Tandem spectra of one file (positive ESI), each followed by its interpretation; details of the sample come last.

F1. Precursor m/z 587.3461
587.3427, 10000 precursor
566.0452, 244
543.3533, 568
402.2404, 593
401.2454, 515 C23H33N2O4+ (C3H14N4O5 lost)
388.2308, 994
387.2266, 2861 C19H33NO7+•
269.1161, 670
201.1241, 645 C9H17N2O3+
187.1108, 736 C13H15O+
Annotation: Tentatively desmethylenylnocardamine, O=C1CCC(=O)N(O)CCCCCNC(=O)CCC(=O)N(O)CCCCNC(=O)CCC(=O)N(O)CCCCCN1 (C26H46N6O9, [M+H]+). This scan alone may not settle the call. RT = 1.8 min.
Structure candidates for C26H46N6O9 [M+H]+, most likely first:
  desmethylenylnocardamine, O=C1CCC(=O)N(O)CCCCCNC(=O)CCC(=O)N(O)CCCCNC(=O)CCC(=O)N(O)CCCCCN1 70%
  not listed 30%

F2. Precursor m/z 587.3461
387.2312, 2112 C15H35N2O9+
284.1313, 1768
211.1473, 1683 C16H19+
201.1251, 7520 C12H15N3+•
187.1078, 10000 C8H15N2O3+
184.1166, 1790
170.0816, 1659 C8H12NO3+
165.1013, 4192 C9H13N2O+
102.0911, 3403 C5H12NO+
100.0403, 4558 C4H6NO2+
Annotation: [M+H]+ of C26H46N6O9, probably desmethylenylnocardamine, O=C1CCC(=O)N(O)CCCCCNC(=O)CCC(=O)N(O)CCCCNC(=O)CCC(=O)N(O)CCCCCN1. This scan alone may not settle the call. RT = 1.8 min.
Structure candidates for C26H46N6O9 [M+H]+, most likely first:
  desmethylenylnocardamine, O=C1CCC(=O)N(O)CCCCCNC(=O)CCC(=O)N(O)CCCCNC(=O)CCC(=O)N(O)CCCCCN1 70%
  not listed 30%

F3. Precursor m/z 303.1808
165.1950, 659
165.1225, 1121 C6H17N2O3+ (C5H6N4O lost)
165.0897, 10000
138.0753, 2742 C4H12NO4+ (C7H11N5 lost)
107.0338, 879
Annotation: Best ion formula, uncertain: C11H23N6O4+. This scan alone may not settle the call. RT = 2.0 min

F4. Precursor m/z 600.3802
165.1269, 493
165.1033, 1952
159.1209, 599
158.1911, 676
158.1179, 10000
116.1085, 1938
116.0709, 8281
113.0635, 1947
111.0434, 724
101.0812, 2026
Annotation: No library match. No confident formula. Low-mass fragments fit 158.1911 C10H24N+, 158.1179 C8H16NO2+, 116.0709 C5H10NO2+, 101.0812 C3H9N4+. RT = 2.0 min

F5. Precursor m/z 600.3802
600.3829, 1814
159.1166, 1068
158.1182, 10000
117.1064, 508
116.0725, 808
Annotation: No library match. No confident formula. Low-mass fragments fit 159.1166 C12H15+, 158.1182 C8H16NO2+. RT = 2.0 min

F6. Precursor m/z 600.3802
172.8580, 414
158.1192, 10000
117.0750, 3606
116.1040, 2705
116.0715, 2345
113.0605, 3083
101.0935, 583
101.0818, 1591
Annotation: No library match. No confident formula. Low-mass fragments fit 116.0715 C5H10NO2+, 113.0605 C6H9O2+. RT = 2.0 min

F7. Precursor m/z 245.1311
172.1051, 1881
154.0746, 698
153.0869, 471
153.0638, 2607
125.0736, 1215
120.1111, 1034
120.0804, 10000 C8H10N+ (C6H7NO2 lost)
103.0559, 2571
Annotation: [M+H]+ of C14H16N2O2; a weak lead is cyclo(L-Phe-D-Pro), O=C1NC(Cc2ccccc2)C(=O)N2CCCC12 or something close to it. This scan alone may not settle the call. RT = 2.1 min.
Structure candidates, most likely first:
  cyclo(L-Phe-D-Pro), O=C1NC(Cc2ccccc2)C(=O)N2CCCC12 as [M+H]+ 58%
  Prolylyphenylalanine, O=C(O)C(Cc1ccccc1)NC(=O)C1CCCN1 as [M+H-H2O]+ 4%
  CC=C1C(O)=NC(Cc2ccccc2)C(=O)N1C as [M+H]+ (in silico) 4%
  not listed 34%

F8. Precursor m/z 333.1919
177.0894, 1436
166.0909, 546
165.0884, 1661 C6H9N6+ (C6H16O5 lost)
164.0757, 499
163.0741, 10000
Annotation: Ion C12H25N6O5+, likely [M+H]+ of C12H24N6O5; structure open. This scan alone may not settle the call. RT = 2.1 min.
Structure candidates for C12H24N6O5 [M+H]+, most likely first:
  COCN(COC)c1nc(NCO)nc(N(COC)COC)n1 42%
  COCNc1nc(N(CO)COC)nc(N(COC)COC)n1 27%
  not listed 31%

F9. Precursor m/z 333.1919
177.0888, 809 C7H9N6+ (C5H16O5 lost)
166.0928, 771
165.0892, 3652
164.0760, 1561
163.0748, 10000
136.0629, 1165 C7H8N2O+•
124.0656, 527
Annotation: Ion C12H25N6O5+, likely [M+H]+ of C12H24N6O5; structure open. This scan alone may not settle the call. RT = 2.1 min.
Structure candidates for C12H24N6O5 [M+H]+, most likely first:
  COCN(COC)c1nc(NCO)nc(N(COC)COC)n1 38%
  COCNc1nc(N(CO)COC)nc(N(COC)COC)n1 24%
  not listed 38%

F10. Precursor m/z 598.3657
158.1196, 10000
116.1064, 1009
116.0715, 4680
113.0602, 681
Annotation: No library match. No confident formula. Low-mass fragments fit 116.0715 C5H10NO2+, 113.0602 C6H9O2+. RT = 2.2 min

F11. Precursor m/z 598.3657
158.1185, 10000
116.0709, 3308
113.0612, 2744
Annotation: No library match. No confident formula. Low-mass fragments fit 158.1185 C8H16NO2+, 116.0709 C5H10NO2+. RT = 2.2 min

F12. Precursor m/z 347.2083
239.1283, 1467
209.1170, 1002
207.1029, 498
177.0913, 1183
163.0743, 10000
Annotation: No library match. Ranked ion formulas (unconfirmed): C18H27N4O3+, score 0.32. RT = 2.4 min

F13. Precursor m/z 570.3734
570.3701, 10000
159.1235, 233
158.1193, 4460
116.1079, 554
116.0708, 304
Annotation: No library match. No confident formula. Low-mass fragments fit 116.1079 C6H14NO+, 116.0708 C5H10NO2+. RT = 2.5 min

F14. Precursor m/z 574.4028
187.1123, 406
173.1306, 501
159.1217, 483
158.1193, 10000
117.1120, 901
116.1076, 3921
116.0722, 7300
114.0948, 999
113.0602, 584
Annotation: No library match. No confident formula. Low-mass fragments fit 116.1076 C6H14NO+, 113.0602 C6H9O2+. RT = 2.5 min

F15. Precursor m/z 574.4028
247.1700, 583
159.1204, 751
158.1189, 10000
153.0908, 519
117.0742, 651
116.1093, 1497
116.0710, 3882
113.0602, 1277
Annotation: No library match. No confident formula. Low-mass fragments fit 116.0710 C5H10NO2+, 113.0602 C6H9O2+. RT = 2.5 min

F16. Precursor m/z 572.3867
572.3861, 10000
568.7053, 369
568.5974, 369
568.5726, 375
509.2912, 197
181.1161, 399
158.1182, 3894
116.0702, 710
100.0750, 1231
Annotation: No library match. No confident formula. Low-mass fragments fit 158.1182 C8H16NO2+, 116.0702 C5H10NO2+. RT = 2.6 min

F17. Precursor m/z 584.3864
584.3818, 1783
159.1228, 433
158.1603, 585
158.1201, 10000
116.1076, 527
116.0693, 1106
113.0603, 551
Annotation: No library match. No confident formula. Low-mass fragments fit 116.1076 C6H14NO+, 116.0693 C5H10NO2+, 113.0603 C6H9O2+. RT = 2.6 min

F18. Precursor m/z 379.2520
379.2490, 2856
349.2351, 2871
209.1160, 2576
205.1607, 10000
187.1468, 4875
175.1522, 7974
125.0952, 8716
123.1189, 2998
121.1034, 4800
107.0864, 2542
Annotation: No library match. Ranked ion formulas (unconfirmed): C19H39O5S+, score 0.25. Low-mass fragments fit 107.0864 C8H11+. RT = 2.6 min

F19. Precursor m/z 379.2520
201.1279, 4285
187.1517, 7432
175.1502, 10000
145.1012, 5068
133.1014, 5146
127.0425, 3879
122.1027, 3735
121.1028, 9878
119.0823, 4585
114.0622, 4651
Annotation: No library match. No confident formula. Low-mass fragments fit 145.1012 C11H13+, 133.1014 C10H13+. RT = 2.6 min

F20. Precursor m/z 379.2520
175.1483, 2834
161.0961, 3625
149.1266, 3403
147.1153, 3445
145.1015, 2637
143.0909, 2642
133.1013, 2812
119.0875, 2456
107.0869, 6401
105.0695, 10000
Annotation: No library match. No confident formula. Low-mass fragments fit 145.1015 C11H13+, 133.1013 C10H13+, 105.0695 C8H9+. RT = 2.7 min

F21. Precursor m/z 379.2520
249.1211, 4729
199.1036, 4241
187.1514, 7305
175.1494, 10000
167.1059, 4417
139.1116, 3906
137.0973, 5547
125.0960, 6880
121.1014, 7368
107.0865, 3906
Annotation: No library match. No confident formula. Low-mass fragments fit 121.1014 C9H13+, 107.0865 C8H11+. RT = 2.7 min

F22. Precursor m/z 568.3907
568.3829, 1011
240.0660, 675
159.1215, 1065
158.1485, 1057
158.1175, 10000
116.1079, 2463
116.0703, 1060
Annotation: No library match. No confident formula. Low-mass fragments fit 116.1079 C6H14NO+, 116.0703 C5H10NO2+. RT = 2.7 min

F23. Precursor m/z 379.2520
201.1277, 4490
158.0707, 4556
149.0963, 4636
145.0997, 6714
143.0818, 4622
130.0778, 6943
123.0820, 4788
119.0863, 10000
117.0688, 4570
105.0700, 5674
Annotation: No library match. No confident formula. Low-mass fragments fit 119.0863 C9H11+, 105.0700 C8H9+. RT = 2.7 min

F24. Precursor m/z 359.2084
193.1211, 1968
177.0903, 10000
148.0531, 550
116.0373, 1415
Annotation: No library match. Ranked ion formulas (unconfirmed): C19H27N4O3+, score 0.30. RT = 2.7 min

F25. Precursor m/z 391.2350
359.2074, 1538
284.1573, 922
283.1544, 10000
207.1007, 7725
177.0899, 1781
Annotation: Hexa(methoxymethyl)melamine, COCN(COC)c1nc(N(COC)COC)nc(N(COC)COC)n1; C15H30N6O6, [M+H]+. No standard was run. RT = 2.8 min

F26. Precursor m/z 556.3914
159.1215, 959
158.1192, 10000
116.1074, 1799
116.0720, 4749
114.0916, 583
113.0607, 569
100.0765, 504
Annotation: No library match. No confident formula. Low-mass fragments fit 116.1074 C6H14NO+, 113.0607 C6H9O2+, 100.0765 C5H10NO+. RT = 2.8 min

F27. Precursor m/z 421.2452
359.2076, 2842
329.1956, 1229 C15H27N3O5+•
283.1544, 10000
253.1374, 504
208.1030, 539
207.1002, 3325 C12H15O3+
177.0897, 948 C11H13O2+
Annotation: [M+H]+ of C16H32N6O7, probably COCOCN(COC)c1nc(N(COC)COC)nc(N(COC)COC)n1. Likely class: Organonitrogen compounds. RT = 2.9 min.
Structure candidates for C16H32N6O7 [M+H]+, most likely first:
  COCOCN(COC)c1nc(N(COC)COC)nc(N(COC)COC)n1 74%
  not listed 26%

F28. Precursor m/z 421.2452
283.1530, 1731
208.1028, 1278
207.1003, 10000 C12H15O3+
178.0917, 420
177.0902, 6606 C11H13O2+
Annotation: [M+H]+ of C16H32N6O7, probably COCOCN(COC)c1nc(N(COC)COC)nc(N(COC)COC)n1. RT = 2.9 min.
Structure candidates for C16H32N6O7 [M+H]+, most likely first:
  COCOCN(COC)c1nc(N(COC)COC)nc(N(COC)COC)n1 76%
  not listed 24%

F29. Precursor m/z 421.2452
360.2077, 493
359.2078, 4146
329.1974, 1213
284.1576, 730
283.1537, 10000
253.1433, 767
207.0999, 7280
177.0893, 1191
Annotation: [M+H]+ of C16H32N6O7, probably COCOCN(COC)c1nc(N(COC)COC)nc(N(COC)COC)n1. RT = 2.9 min.
Structure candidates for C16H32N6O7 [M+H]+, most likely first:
  COCOCN(COC)c1nc(N(COC)COC)nc(N(COC)COC)n1 73%
  not listed 27%

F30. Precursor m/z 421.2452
360.2025, 1003
359.2092, 3628
329.1921, 539 C13H25N6O4+ (C3H8O3 lost)
284.1558, 453
283.1540, 10000
208.1059, 842
207.1001, 3945 C12H15O3+
Annotation: [M+H]+ of C16H32N6O7, probably COCOCN(COC)c1nc(N(COC)COC)nc(N(COC)COC)n1. RT = 2.9 min.
Structure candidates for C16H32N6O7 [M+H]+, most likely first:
  COCOCN(COC)c1nc(N(COC)COC)nc(N(COC)COC)n1 74%
  not listed 26%

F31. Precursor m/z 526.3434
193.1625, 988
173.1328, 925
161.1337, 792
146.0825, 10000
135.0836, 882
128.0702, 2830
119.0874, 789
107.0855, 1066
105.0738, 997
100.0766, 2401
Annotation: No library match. No confident formula. Low-mass fragments fit 173.1328 C13H17+, 107.0855 C8H11+, 100.0766 C5H10NO+. RT = 3.0 min

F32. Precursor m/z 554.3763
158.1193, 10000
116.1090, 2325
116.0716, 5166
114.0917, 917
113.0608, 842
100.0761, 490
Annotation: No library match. No confident formula. Low-mass fragments fit 116.0716 C5H10NO2+, 114.0917 C6H12NO+. RT = 3.0 min

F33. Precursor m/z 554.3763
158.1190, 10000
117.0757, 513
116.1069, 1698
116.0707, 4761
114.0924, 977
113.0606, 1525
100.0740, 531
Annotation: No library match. No confident formula. Low-mass fragments fit 116.0707 C5H10NO2+, 114.0924 C6H12NO+, 113.0606 C6H9O2+. RT = 3.1 min

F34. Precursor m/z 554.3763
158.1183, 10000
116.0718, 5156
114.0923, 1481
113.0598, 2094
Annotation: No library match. No confident formula. Low-mass fragments fit 158.1183 C8H16NO2+, 114.0923 C6H12NO+. RT = 3.1 min

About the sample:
Organism or sample type: Salinispora mooreana
Mass spectrometer: 6520 Quadrupole Time-of-Flight LC/MS
Study design: Twenty-one Salinispora strains were grown in A1 medium in triplicate and extracted with ethyl acetate after 7 and 12 days of culture. The study profiles chemical diversity (chemotyping) across species and strains, with medium blanks as controls.
This injection: strain: CNS_237; medium: A1 medium; setting: isolation site: Palau; extract: ethyl acetate; time: day 7
Project: Salinispora chemotyping project
Tags: salinispora
